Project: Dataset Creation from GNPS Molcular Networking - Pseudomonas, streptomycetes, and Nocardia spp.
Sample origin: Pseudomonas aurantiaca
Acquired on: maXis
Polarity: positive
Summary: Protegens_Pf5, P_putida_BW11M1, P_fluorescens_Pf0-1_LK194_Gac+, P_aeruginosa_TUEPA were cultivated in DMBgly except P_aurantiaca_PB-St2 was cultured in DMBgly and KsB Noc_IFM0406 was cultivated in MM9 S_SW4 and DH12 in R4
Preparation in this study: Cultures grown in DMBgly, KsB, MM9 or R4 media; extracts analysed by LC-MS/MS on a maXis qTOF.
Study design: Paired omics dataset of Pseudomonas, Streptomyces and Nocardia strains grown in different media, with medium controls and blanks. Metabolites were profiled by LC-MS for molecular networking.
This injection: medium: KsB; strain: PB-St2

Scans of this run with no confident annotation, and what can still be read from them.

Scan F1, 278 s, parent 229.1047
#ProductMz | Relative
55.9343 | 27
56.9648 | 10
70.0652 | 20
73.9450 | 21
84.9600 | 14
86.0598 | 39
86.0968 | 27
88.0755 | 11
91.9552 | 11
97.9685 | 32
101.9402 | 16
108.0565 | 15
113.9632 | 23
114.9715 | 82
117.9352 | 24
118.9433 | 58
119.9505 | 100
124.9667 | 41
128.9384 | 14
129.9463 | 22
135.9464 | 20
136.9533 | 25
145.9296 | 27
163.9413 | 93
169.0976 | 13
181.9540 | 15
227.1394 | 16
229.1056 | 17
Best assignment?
Reads as inorganic or metal-containing ion. (p = 0.80)

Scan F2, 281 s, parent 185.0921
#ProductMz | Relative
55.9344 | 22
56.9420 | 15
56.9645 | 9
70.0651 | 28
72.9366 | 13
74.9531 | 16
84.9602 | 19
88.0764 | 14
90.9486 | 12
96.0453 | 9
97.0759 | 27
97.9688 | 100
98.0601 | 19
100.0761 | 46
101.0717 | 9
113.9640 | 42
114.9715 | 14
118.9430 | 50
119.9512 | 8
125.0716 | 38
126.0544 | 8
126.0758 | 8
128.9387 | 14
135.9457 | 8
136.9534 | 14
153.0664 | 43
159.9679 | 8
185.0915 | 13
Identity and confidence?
The ion is C8H13N2O3+. This scan alone may not settle the call. Some main peaks are unassigned, so the spectrum may be mixed.

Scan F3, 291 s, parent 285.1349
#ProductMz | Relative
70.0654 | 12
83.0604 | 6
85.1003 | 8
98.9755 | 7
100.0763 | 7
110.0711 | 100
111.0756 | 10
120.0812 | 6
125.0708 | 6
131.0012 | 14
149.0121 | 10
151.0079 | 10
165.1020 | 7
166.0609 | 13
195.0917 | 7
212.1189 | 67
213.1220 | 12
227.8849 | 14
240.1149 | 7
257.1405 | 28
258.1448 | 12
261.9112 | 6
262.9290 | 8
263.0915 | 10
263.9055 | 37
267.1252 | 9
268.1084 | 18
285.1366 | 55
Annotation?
Ion formula probably C15H17N4O2+. This scan alone may not settle the call. (p = 0.82).
Peak assignments: 70.0654: C4H8N+ | 83.0604: C4H7N2+ | 100.0763: C5H10NO+ (C10H7N3O lost) | 110.0711: C5H8N3+ (C10H9NO2 lost) | 120.0812: C8H10N+ (C7H7N3O2 lost) | 125.0708: C6H9N2O+ (C9H8N2O lost) | 165.1020: C9H13N2O+ (C6H4N2O lost) | 166.0609: C7H8N3O2+ (C8H9N lost) | 195.0917: C13H11N2+ (C2H6N2O2 lost) | 212.1189: C13H14N3+ (C2H3NO2 lost) | 257.1405: C14H17N4O+ (CO lost) | 267.1252: C15H15N4O+ (H2O lost) | 268.1084: C15H14N3O2+ (NH3 lost) | 285.1366: C15H17N4O2+ precursor
Ranked candidates: CYCLO(-HIS-PHE), O=C1NC(Cc2cnc[nH]2)C(=O)NC1Cc1ccccc1 as [M+H]+ 0.36 | Phe-his, NC(Cc1ccccc1)C(=O)NC(Cc1cnc[nH]1)C(=O)O as [M+H-H2O]+ 0.10 | none of these 0.54
